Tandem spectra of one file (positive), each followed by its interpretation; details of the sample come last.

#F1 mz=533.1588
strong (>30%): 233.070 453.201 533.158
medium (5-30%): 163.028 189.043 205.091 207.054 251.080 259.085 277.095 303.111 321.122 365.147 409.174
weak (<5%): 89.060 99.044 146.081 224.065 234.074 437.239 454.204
Mass differences fit SO3 to 453.201. Fragments with one fitting formula: 89.060 C4H9O2+. Retention 2.4 min.

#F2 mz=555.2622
strong (>30%): 393.210 [C16H34NaO9+ (loss of C6H10O5)] 555.263 [C22H44NaO14+ precursor]
medium (5-30%): 301.096 383.069
weak (<5%): 69.070 [C5H9+] 203.095 221.106 394.213
Likely formula C22H44O14 ([M+Na]+, ion C22H44NaO14+). This scan alone may not settle the call. Retention 2.3 min.
Structure candidates for C22H44O14 [M+Na]+, most likely first: OCCOCCOCCOCCOCCOCCOCCOCCOC1OC(CO)C(O)C(O)C1O (in silico) (13%) | not listed (87%)

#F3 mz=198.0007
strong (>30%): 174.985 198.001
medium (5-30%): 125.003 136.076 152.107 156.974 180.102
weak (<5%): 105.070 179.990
No annotation. Retention 2.4 min.

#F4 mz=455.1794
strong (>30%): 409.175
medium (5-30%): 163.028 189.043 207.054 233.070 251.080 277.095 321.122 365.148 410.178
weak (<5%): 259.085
Likely metal adduct ion. Retention 2.4 min.

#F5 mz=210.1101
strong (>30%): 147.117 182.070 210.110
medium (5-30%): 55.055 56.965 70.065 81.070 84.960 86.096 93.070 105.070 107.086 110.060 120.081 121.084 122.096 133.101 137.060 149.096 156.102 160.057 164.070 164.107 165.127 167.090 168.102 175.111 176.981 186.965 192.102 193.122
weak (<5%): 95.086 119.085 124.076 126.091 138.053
Composition C9H17NNaO3+; not identified further. This ion alone may not settle the call. Retention 2.5 min.

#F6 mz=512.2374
strong (>30%): 89.060 [C4H9O2+ from *CCOCCO] 133.086 [C6H13O3+ from *CCOCCOCCO] 415.254 [C18H39O10+ from *OCCOCCOCCOCCOCCOCCOCCOCCOCCO]
medium (5-30%): 87.044 [C4H7O2+] 97.028 [C5H5O2+] 177.112 [C8H17O4+ from *CCOCCOCCOCCO] 205.091 432.280
weak (<5%): 85.028 [C4H5O2+] 99.044 [C5H7O2+] 111.044 [C6H7O2+] 416.256
[M+NH4]+ of C18H38O13S, probably O=S(=O)(O)OCCOCCOCCOCCOCCOCCOCCOCCOCCO. Class: Organic sulfuric acids and derivatives. Retention 2.4 min.
Structure candidates for C18H38O13S [M+NH4]+, most likely first: O=S(=O)(O)OCCOCCOCCOCCOCCOCCOCCOCCOCCO (70%) | not listed (30%)

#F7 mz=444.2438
strong (>30%): 103.039 [C4H7O3+] 155.070 [C8H11O3+] 173.081 [C8H13O4+]
medium (5-30%): 59.050 [C3H7O+] 81.034 [C5H5O+] 87.044 [C4H7O2+] 89.060 [C4H9O2+] 95.049 [C6H7O+] 97.028 [C5H5O2+] 99.044 [C5H7O2+] 103.075 [C5H11O2+] 111.044 [C6H7O2+] 113.060 [C6H9O2+] 125.060 [C7H9O2+] 127.075 [C7H11O2+] 133.086 [C6H13O3+] 141.055 [C7H9O3+] 147.065 [C6H11O4+] 205.107 [C9H17O5+]
weak (<5%): 71.049 [C4H7O+] 75.044 [C3H7O2+] 187.096 [C9H15O4+] 191.091 [C8H15O5+]
Likely formula C18H34O11 ([M+NH4]+, ion C18H38NO11+). Class: Organooxygen compounds. Retention 2.5 min.
Structure candidates for C18H34O11 [M+NH4]+, most likely first: COCC1OC(OC2C(COC)OC(O)C(OC)C2OC)C(OC)C(OC)C1O (27%) | COCC1OC(OC2C(CO)OC(O)C(OC)C2OC)C(OC)C(OC)C1OC (6%) | not listed (67%)

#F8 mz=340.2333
strong (>30%): 87.044 [C4H7O2+] 89.060 [C4H9O2+] 133.086 [C6H13O3+] 321.126 322.130 340.234 [C15H34NO7+ precursor]
medium (5-30%): 55.055 [C4H7+] 59.050 [C3H7O+] 70.065 [C4H8N+] 72.081 [C4H10N+] 83.086 [C6H11+] 84.044 [C4H6NO+] 84.081 [C5H10N+] 98.096 [C6H12N+] 101.060 [C5H9O2+] 103.075 [C5H11O2+] 126.091 [C7H12NO+] 131.070 [C6H11O3+] 144.102 [C7H14NO2+ (loss of C8H20O5)] 153.138 167.154 175.098 177.048 180.066 180.138 [C11H18NO+ (loss of C4H16O6)] 181.132 195.149 197.081 198.076 203.064 214.107 222.059 261.148 262.143 321.181 323.126
Ion formula probably C15H34NO7+. This ion alone may not settle the call. Retention 2.5 min.

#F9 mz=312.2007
strong (>30%): 87.044 [C4H7O2+] 89.060 [C4H9O2+] 131.070 [C6H11O3+ (loss of C7H19NO4)] 133.086 [C6H13O3+ (loss of C7H17NO4)]
medium (5-30%): 59.050 [C3H7O+] 103.075 [C5H11O2+] 175.096 177.112 [C8H17O4+ (loss of C5H13NO3)] 207.123 [C9H19O5+ (loss of C4H11NO2)] 209.138 [C9H21O5+ (loss of C4H9NO2)] 295.174 [C13H27O7+ (loss of NH3)] 312.201 [C13H30NO7+ precursor]
weak (<5%): 119.070 [C5H11O3+ (loss of C8H19NO4)] 219.123 [C10H19O5+ (loss of C3H11NO2)]
Likely formula C13H26O7 ([M+NH4]+, ion C13H30NO7+). Retention 2.5 min.
Structure candidates for C13H26O7 [M+NH4]+, most likely first: COCCOCCOCCOCCOCCC(=O)OC (29%) | OCCOCCOCCOCCOCCOCC1CO1 (4%) | COCCOCCOCCOCCOCCOCC=O (4%) | not listed (63%)

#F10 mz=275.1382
strong (>30%): 70.065 [C4H8N+] 200.047 [C12H8O3+•] 234.952
medium (5-30%): 201.051 202.044 257.967 275.139 [C15H19N2O3+ precursor]
weak (<5%): 208.006
Ion formula probably C15H19N2O3+. Retention 2.3 min.
Structure candidates for C15H18N2O3 [M+H]+, most likely first: O=C(O)C1Cc2ccccc2CN1C(=O)C1CCCN1 (32%) | not listed (68%)

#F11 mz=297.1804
strong (>30%): 180.102 [C10H14NO2+ (loss of C5H11NO2)] 297.181 [C15H25N2O4+ precursor]
medium (5-30%): 69.070 [C5H9+] 80.050 [C5H6N+] 87.044 [C4H7O2+] 101.060 [C5H9O2+ (loss of C10H16N2O2)] 197.128 [C10H17N2O2+ (loss of C5H8O2)]
weak (<5%): 55.055 [C4H7+] 89.060 181.105
Composition C15H25N2O4+; not identified further. This scan alone may not settle the call. Retention 2.3 min.

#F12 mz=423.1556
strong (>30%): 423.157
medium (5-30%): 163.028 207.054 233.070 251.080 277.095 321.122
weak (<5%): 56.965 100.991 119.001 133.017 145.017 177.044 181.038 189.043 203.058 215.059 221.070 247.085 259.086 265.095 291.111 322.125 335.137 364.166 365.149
Likely metal adduct ion. Retention 2.4 min.

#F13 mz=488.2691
strong (>30%): 89.060 [C4H9O2+] 118.086 133.086 [C6H13O3+]
medium (5-30%): 72.081 87.044 [C4H7O2+] 100.076 101.060 [C5H9O2+] 177.112 [C8H17O4+] 205.091 371.227 [C16H35O9+ (loss of C4H7NO3)]
Ion formula probably C20H42NO12+. Retention 2.4 min.

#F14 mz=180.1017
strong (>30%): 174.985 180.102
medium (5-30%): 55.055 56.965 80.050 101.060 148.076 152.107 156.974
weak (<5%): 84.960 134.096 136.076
Composition C10H14NO2+; not identified further. Some main peaks are unassigned, so the spectrum may be mixed. Retention 2.4 min.

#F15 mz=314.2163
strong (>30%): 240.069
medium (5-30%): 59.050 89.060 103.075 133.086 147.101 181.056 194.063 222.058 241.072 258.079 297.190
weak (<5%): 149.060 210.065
Ion formula probably C13H32NO7+. This scan alone may not settle the call. Some main peaks are unassigned, so the spectrum may be mixed. Retention 2.4 min.

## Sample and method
Source: Homo sapiens
Acquired on: Q Exactive
Study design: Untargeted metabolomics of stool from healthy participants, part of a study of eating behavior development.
Method: C18 RP-UHPLC, Q Exactive, positive mode
Clinical group: healthy
Extract: ethanol-water (9:1)
Material: stool
Dataset: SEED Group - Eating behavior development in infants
